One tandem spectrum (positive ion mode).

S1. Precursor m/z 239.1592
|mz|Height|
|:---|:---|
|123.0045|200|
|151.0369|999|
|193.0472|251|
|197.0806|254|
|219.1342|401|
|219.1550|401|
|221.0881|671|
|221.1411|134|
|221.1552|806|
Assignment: Tentative composition C12H24NaO3+. This ion alone may not settle the call. RT 18.2 min.

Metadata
Mass spectrometer: TripleTOF 5600
Sample metadata: method: TripleTOF 5600+ positive, Phenyl-Hexyl nanoLC; run type: blank
Dataset: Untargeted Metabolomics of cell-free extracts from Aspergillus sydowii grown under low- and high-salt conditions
Keywords: untargeted metabolomics, exometabolome, aspergillus
MassIVE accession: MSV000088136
